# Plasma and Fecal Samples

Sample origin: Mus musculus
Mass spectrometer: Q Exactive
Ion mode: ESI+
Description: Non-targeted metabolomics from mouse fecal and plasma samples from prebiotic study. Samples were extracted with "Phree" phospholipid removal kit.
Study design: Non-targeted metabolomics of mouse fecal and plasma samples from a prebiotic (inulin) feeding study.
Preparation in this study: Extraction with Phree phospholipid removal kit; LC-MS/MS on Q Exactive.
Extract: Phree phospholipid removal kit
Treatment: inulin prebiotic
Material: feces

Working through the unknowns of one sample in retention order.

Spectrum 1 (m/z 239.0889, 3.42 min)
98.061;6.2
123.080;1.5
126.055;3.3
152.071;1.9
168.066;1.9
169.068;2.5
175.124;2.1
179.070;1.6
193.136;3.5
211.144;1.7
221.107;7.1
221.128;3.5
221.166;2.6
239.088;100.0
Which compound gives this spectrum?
No formula scored well. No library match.

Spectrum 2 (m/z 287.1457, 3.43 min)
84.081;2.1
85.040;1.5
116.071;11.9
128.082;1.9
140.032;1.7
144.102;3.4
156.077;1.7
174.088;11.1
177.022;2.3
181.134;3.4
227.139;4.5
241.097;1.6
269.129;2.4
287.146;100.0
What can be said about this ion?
Small ions: 174.088 C6H12N3O3+, 156.077 C6H10N3O2+, 128.082 C5H10N3O+, 85.040 C3H5N2O+, 84.081 C5H10N+. Possible markers: 84.081 (lysine or pipecolate immonium). No formula scored well. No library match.

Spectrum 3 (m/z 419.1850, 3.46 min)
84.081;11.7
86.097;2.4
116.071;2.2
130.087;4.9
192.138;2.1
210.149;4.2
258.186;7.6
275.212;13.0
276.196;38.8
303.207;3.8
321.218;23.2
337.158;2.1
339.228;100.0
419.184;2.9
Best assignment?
Mass differences fit SO3 to 339.228. Small ions: 84.081 C5H10N+. Tentative formulas, best first: C18H31N2O7S+ (96% of fragment height). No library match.

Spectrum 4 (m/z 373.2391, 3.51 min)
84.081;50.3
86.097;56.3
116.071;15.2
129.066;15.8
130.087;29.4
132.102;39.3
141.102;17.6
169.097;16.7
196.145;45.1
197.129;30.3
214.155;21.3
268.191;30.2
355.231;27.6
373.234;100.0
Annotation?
Small ions: 129.066 C5H9N2O2+, 116.071 C5H10NO2+, 86.097 C5H12N+, 84.081 C5H10N+. Possible markers: 86.097 (leucine or isoleucine immonium), 84.081 (lysine or pipecolate immonium). No formula scored well. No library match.

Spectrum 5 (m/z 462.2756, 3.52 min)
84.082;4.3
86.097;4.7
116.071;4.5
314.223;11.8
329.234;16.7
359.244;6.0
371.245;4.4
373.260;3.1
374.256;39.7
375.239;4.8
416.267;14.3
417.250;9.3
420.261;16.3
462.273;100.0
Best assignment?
Small ions: 116.071 C5H10NO2+, 86.097 C5H12N+, 84.082 C5H10N+. No formula scored well. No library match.

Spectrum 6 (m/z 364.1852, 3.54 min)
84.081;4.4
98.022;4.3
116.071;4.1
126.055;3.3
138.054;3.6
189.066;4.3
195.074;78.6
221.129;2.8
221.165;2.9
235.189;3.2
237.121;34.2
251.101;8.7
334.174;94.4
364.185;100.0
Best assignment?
Tentative composition C16H27N3NaO5+.
Peak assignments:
  364.185 = precursor
  334.174 = C15H25N3NaO4+ loss of CH2O
  251.101 = C10H16N2NaO4+ loss of C6H11NO
  237.121 = C10H18N2NaO3+ loss of C6H9NO2
  195.074 = C7H12N2NaO3+ loss of C9H15NO2
  189.066 = C10H9N2O2+ loss of C6H18NNaO3
  116.071 = C5H10NO2+
  98.022 = C2H5NNaO2+
  84.081 = C5H10N+

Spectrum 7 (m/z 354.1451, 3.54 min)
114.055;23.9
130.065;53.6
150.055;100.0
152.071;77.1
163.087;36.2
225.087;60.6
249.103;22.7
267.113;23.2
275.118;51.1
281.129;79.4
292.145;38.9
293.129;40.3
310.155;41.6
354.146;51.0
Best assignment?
Likely formula C19H19N3O4 ([M+H]+, ion C19H20N3O4+).
Peak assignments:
  354.146 = precursor
  310.155 = C18H20N3O2+ loss of CO2
  293.129 = C18H17N2O2+ loss of CH3NO2
  292.145 = C18H18N3O+ loss of CH2O3
  281.129 = C17H17N2O2+ loss of C2H3NO2
  275.118 = C18H15N2O+ loss of CH5NO3
  267.113 = C16H15N2O2+ loss of C3H5NO2
  249.103 = C16H13N2O+ loss of C3H7NO3
  225.087 = C10H13N2O4+ loss of C9H7N
  163.087 = C9H11N2O+ loss of C10H9NO3
  152.071 = C8H10NO2+
  150.055 = C8H8NO2+
  130.065 = C9H8N+
  114.055 = C5H8NO2+
Structure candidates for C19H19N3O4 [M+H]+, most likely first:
  Cc1ncc(CO)c(C2NC(C(=O)O)Cc3c2[nH]c2ccccc32)c1O 46%
  Cc1ncc(CO)c(C=NC(Cc2c[nH]c3ccccc23)C(=O)O)c1O 9%
  O=C(O)C1=CC(=CC=NC(Cc2c[nH]c3ccccc23)C(=O)O)CCN1 3%
  none of these 42%

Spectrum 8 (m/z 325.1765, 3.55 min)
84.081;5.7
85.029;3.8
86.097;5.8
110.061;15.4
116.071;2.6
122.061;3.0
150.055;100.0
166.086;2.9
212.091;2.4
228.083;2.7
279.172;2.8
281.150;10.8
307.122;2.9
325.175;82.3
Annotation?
Tentative composition C16H25N2O5+. Another ion of the same compound would help confirm this.
Peak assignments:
  325.175 = precursor
  281.150 = C14H21N2O4+ loss of C2H4O
  150.055 = C8H8NO2+ loss of C8H17NO3
  110.061 = C6H8NO+
  86.097 = C5H12N+
  84.081 = C5H10N+

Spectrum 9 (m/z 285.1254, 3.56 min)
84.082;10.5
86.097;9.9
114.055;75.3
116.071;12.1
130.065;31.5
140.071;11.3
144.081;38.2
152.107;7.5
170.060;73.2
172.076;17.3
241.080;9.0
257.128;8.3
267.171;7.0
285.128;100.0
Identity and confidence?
Small ions: 152.107 C9H14NO+, 144.081 C10H10N+, 130.065 C9H8N+, 116.071 C5H10NO2+, 114.055 C5H8NO2+, 86.097 C5H12N+, 84.082 C5H10N+. Possible markers: 130.065 (indole methylene). No formula scored well. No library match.

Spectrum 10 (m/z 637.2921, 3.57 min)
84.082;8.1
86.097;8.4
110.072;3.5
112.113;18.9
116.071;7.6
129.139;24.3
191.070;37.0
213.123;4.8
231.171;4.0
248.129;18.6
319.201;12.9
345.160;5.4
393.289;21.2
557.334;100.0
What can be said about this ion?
Mass differences fit SO3 to 557.334. Small ions: 129.139 C7H17N2+, 116.071 C5H10NO2+, 112.113 C7H14N+, 86.097 C5H12N+, 84.082 C5H10N+. No formula scored well. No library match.

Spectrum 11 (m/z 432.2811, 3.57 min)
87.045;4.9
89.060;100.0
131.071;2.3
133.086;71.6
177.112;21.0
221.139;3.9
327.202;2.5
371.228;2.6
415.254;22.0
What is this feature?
Likely Nonaethylene glycol, OCCOCCOCCOCCOCCOCCOCCOCCOCCO (C18H38O10, [M+NH4]+). Likely class: Organooxygen compounds.
Peak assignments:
  415.254 = C18H39O10+ loss of NH3
  177.112 = C8H17O4+ (piece *CCOCCOCCOCCO)
  133.086 = C6H13O3+ (piece *CCOCCOCCO)
  89.060 = C4H9O2+ (piece *CCOCCO)
  87.045 = C4H7O2+
Structure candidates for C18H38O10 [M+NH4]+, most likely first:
  Nonaethylene glycol, OCCOCCOCCOCCOCCOCCOCCOCCOCCO 88%
  none of these 12%

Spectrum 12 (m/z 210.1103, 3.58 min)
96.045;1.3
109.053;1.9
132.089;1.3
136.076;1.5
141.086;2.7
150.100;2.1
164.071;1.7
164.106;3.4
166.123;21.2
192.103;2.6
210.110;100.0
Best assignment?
The ion is C9H17NNaO3+. Another ion of the same compound would help confirm this.

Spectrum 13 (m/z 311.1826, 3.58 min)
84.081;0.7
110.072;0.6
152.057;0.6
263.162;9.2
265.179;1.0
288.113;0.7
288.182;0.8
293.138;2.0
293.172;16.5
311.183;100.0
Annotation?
Tentative composition C15H28NaO5+.
Peak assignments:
  311.183 = precursor
  293.172 = C15H26NaO4+ loss of H2O
  265.179 = C14H26NaO3+ loss of CH2O2
  263.162 = C14H24NaO3+ loss of CH4O2

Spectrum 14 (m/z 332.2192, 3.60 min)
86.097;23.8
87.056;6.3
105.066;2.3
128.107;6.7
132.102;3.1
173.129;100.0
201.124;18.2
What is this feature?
Tentatively Ser-Ile-Leu, CCC(C)C(NC(=O)C(N)CO)C(=O)NC(CC(C)C)C(=O)O or a related isomer (C15H29N3O5, [M+H]+).
Peak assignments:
  201.124 = C9H17N2O3+ loss of C6H13NO2
  173.129 = C8H17N2O2+ loss of C7H13NO3
  128.107 = C7H14NO+
  87.056 = C3H7N2O+
  86.097 = C5H12N+
Structure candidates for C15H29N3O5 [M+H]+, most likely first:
  Ser-Ile-Ile, CCC(C)C(NC(=O)C(NC(=O)C(N)CO)C(C)CC)C(=O)O 16%
  Ser-Ile-Leu, CCC(C)C(NC(=O)C(N)CO)C(=O)NC(CC(C)C)C(=O)O 10%
  Ser-Leu-Leu, CC(C)CC(NC(=O)C(CC(C)C)NC(=O)C(N)CO)C(=O)O 4%
  Ser-Leu-Ile, CCC(C)C(NC(=O)C(CC(C)C)NC(=O)C(N)CO)C(=O)O 4%
  none of these 66%

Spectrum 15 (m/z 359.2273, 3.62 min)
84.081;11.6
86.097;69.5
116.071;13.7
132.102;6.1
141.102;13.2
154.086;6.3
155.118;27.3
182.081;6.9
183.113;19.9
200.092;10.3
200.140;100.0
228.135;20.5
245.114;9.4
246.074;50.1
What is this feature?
Small ions: 116.071 C5H10NO2+, 86.097 C5H12N+, 84.081 C5H10N+. Possible markers: 86.097 (leucine or isoleucine immonium). No formula scored well. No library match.

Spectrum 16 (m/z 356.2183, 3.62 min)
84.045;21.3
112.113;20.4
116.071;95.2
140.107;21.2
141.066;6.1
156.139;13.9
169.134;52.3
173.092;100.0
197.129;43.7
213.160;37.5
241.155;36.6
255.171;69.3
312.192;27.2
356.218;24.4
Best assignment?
Tentative composition C17H30N3O5+.
Peak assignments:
  356.218 = precursor
  312.192 = C15H26N3O4+ loss of C2H4O
  255.171 = C13H23N2O3+ loss of C4H7NO2
  241.155 = C12H21N2O3+ loss of C5H9NO2
  213.160 = C11H21N2O2+ loss of C6H9NO3
  197.129 = C10H17N2O2+ loss of C7H13NO3
  173.092 = C7H13N2O3+ loss of C10H17NO2
  169.134 = C9H17N2O+ loss of C8H13NO4
  156.139 = C9H18NO+
  141.066 = C6H9N2O2+
  140.107 = C8H14NO+
  116.071 = C5H10NO2+
  112.113 = C7H14N+
  84.045 = C4H6NO+

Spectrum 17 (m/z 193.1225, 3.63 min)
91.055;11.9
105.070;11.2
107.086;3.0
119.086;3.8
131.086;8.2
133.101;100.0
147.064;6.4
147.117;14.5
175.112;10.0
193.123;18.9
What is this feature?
Likely Jasmonic acid, CCC=CCC1C(=O)CCC1CC(=O)O (C12H18O3, [M+H-H2O]+).
Peak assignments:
  193.123 = precursor
  175.112 = C12H15O+ loss of H2O
  147.117 = C11H15+ loss of CH2O2
  133.101 = C10H13+ loss of C2H4O2
  131.086 = C10H11+ loss of C2H6O2
  105.070 = C8H9+ loss of C4H8O2
  91.055 = C7H7+ loss of C5H10O2
Structure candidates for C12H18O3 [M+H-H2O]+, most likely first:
  Jasmonic acid, CCC=CCC1C(=O)CCC1CC(=O)O 76%
  none of these 24%

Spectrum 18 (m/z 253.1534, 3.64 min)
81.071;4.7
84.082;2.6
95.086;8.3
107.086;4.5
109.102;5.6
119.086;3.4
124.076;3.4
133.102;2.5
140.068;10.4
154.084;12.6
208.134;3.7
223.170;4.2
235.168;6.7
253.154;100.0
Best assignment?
Tentatively H-Ile-Val-OH, CCC(C)C(N)C(=O)NC(C(=O)O)C(C)C or a related isomer (C11H22N2O3, [M+Na]+). Another ion of the same compound would help confirm this.
Peak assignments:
  253.154 = precursor
  154.084 = C6H13NNaO2+ loss of C5H9NO
  140.068 = C5H11NNaO2+ loss of C6H11NO
  133.102 = C10H13+ loss of CH9N2NaO3
  124.076 = C7H10NO+ loss of C4H12NNaO2
  119.086 = C9H11+ loss of C2H11N2NaO3
  109.102 = C8H13+ loss of C3H9N2NaO3
  107.086 = C8H11+ loss of C3H11N2NaO3
  95.086 = C7H11+ loss of C4H11N2NaO3
  84.082 = C5H10N+ loss of C6H12NNaO3
  81.071 = C6H9+ loss of C5H13N2NaO3

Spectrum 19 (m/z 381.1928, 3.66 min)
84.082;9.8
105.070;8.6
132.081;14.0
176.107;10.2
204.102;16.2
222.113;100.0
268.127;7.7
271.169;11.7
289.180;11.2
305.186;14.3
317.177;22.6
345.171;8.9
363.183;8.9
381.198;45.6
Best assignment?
Tentative composition C20H29O7+. This scan alone may not settle the call. Some main peaks are unassigned, so the spectrum may be mixed.

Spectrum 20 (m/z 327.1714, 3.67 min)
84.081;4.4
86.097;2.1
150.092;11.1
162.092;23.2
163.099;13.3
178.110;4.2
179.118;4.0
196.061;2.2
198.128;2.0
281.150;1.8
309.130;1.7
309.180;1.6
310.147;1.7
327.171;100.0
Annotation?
Tentative formulas, best first: C19H23N2O3+ (75% of fragment height). The first would be C19H22N2O3 as [M+H]+. Assuming C19H23N2O3+: peaks explained: 198.128 C14H16N+, 179.118 C10H15N2O+, 162.092 C10H12NO+, 150.092 C9H12NO+, 86.097 C5H12N+, 84.081 C5H10N+. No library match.

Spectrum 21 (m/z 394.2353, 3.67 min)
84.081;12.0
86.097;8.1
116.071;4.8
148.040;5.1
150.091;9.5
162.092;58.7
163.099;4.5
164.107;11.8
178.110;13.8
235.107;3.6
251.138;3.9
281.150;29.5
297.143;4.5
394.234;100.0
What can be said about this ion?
Tentative composition C20H32N3O5+.
Peak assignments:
  394.234 = precursor
  281.150 = C14H21N2O4+ loss of C6H11NO
  235.107 = C12H15N2O3+ loss of C8H17NO2
  178.110 = C10H14N2O+•
  164.107 = C10H14NO+
  162.092 = C10H12NO+
  150.091 = C9H12NO+
  148.040 = C8H6NO2+
  116.071 = C5H10NO2+
  86.097 = C5H12N+
  84.081 = C5H10N+

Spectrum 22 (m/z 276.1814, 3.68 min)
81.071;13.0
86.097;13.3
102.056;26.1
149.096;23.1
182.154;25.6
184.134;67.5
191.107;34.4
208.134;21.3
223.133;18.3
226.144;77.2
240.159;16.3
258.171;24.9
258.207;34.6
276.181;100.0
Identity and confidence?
Likely formula C13H25NO5 ([M+H]+, ion C13H26NO5+).
Peak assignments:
  276.181 = precursor
  258.171 = C13H24NO4+ loss of H2O
  240.159 = C13H22NO3+ loss of 2 H2O
  226.144 = C12H20NO3+ loss of CH6O2
  223.133 = C13H19O3+ loss of 2 H2O + NH3
  208.134 = C12H18NO2+ loss of CH8O3
  191.107 = C12H15O2+ loss of CH11NO3
  184.134 = C10H18NO2+ loss of C3H8O3
  182.154 = C11H20NO+ loss of C2H6O4
  149.096 = C10H13O+ loss of C3H13NO4
  102.056 = C4H8NO2+ loss of C9H18O3
  86.097 = C5H12N+ loss of C8H14O5
  81.071 = C6H9+ loss of C7H17NO5

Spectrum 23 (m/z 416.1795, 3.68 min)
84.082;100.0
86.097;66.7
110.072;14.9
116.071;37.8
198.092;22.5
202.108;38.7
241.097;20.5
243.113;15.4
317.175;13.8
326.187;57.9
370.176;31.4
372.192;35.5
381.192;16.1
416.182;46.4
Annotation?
Tentative composition C21H26N3O6+.
Peak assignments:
  416.182 = precursor
  372.192 = C20H26N3O4+ loss of CO2
  370.176 = C20H24N3O4+ loss of CH2O2
  326.187 = C19H24N3O2+ loss of C2H2O4
  317.175 = C19H25O4+ loss of C2HN3O2
  243.113 = C14H15N2O2+ loss of C7H11NO4
  241.097 = C14H13N2O2+ loss of C7H13NO4
  202.108 = C9H16NO4+
  198.092 = C13H12NO+
  116.071 = C5H10NO2+
  110.072 = C5H8N3+
  86.097 = C5H12N+
  84.082 = C5H10N+

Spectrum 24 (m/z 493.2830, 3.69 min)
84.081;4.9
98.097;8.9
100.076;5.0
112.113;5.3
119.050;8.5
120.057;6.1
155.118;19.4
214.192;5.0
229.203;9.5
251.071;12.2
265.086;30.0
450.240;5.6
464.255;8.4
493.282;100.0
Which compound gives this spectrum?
Tentatively O=C1C2c3cc(ccc3OC2c2ccc(O)cc2)C2CC(O)=NCCCN1CCCCNCCCN2 or a related isomer (C28H36N4O4, [M+H]+).
Peak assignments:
  493.282 = precursor
  464.255 = C27H34N3O4+ loss of CH3N
  450.240 = C26H32N3O4+ loss of C2H5N
  265.086 = C17H13O3+
  251.071 = C16H11O3+
  229.203 = C11H25N4O+
  214.192 = C11H24N3O+
  155.118 = C8H15N2O+
  120.057 = C8H8O+•
  119.050 = C8H7O+
  112.113 = C7H14N+
  100.076 = C5H10NO+
  98.097 = C6H12N+
  84.081 = C5H10N+
Structure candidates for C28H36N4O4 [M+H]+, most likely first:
  O=C1C2c3cc(ccc3OC2c2ccc(O)cc2)C2CC(O)=NCCCN1CCCCNCCCN2 35%
  O=C1CC2NCCCNCCCCN(CCCN1)C(=O)C=Cc1ccc(O)c(c1)Oc1ccc2cc1 12%
  O=C1CC2NCCCNCCCCN(CCCN1)C(=O)C1c3c(cccc32)OC1c1ccc(O)cc1 11%
  O=C1CC2NCCCCNCCCN(CCCN1)C(=O)C1c3cc2ccc3OC1c1ccc(O)cc1 6%
  none of these 36%

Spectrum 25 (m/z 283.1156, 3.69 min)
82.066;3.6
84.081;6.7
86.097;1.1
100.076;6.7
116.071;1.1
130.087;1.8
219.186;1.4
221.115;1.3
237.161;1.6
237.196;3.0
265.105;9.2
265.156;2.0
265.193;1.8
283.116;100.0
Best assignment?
Mass differences fit H2O to 265.105. Small ions: 116.071 C5H10NO2+, 100.076 C5H10NO+, 86.097 C5H12N+, 84.081 C5H10N+, 82.066 C5H8N+. Possible markers: 84.081 (lysine or pipecolate immonium). Tentative formulas, best first: C10H23N2O3S2+ (69% of fragment height). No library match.

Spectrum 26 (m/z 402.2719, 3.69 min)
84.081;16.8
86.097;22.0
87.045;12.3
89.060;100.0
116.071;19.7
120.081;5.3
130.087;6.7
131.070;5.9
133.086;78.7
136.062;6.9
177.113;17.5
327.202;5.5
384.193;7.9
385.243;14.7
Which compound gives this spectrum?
Tentative composition C17H40NO9+. This scan alone may not settle the call.
Peak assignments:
  385.243 = C17H37O9+ loss of NH3
  327.202 = C14H31O8+ loss of C3H9NO
  177.113 = C8H17O4+
  133.086 = C6H13O3+
  131.070 = C6H11O3+
  89.060 = C4H9O2+
  87.045 = C4H7O2+

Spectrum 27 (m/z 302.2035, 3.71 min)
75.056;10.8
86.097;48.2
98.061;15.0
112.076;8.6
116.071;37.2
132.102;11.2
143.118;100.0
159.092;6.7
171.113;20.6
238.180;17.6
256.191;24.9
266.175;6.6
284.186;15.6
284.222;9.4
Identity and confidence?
Small ions: 132.102 C6H14NO2+, 98.061 C5H8NO+, 86.097 C5H12N+, 75.056 C2H7N2O+. Possible markers: 86.097 (leucine or isoleucine immonium). No formula scored well. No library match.

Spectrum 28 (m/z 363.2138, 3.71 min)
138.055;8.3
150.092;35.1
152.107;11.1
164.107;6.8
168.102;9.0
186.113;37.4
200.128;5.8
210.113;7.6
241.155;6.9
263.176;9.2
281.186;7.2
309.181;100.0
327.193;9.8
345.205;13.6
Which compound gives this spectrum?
Likely formula C16H30N2O7 ([M+H]+, ion C16H31N2O7+).
Peak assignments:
  345.205 = C16H29N2O6+ loss of H2O
  327.193 = C16H27N2O5+ loss of 2 H2O
  309.181 = C16H25N2O4+ loss of 3 H2O
  281.186 = C15H25N2O3+ loss of CH6O4
  263.176 = C15H23N2O2+ loss of CH8O5
  241.155 = C12H21N2O3+ loss of C4H10O4
  200.128 = C10H18NO3+ loss of C6H13NO4
  186.113 = C9H16NO3+ loss of C7H15NO4
  168.102 = C9H14NO2+ loss of C7H17NO5
  164.107 = C10H14NO+ loss of C6H17NO6
  152.107 = C9H14NO+
  150.092 = C9H12NO+
  138.055 = C7H8NO2+

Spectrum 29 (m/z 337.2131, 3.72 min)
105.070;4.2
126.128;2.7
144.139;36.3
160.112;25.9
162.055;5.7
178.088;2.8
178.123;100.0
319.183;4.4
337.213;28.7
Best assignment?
Likely formula C18H28N2O4 ([M+H]+, ion C18H29N2O4+).
Peak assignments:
  337.213 = precursor
  178.123 = C11H16NO+ loss of C7H13NO3
  162.055 = C9H8NO2+ loss of C9H21NO2
  160.112 = C11H14N+ loss of C7H15NO4
  144.139 = C8H18NO+ loss of C10H11NO3
  105.070 = C8H9+
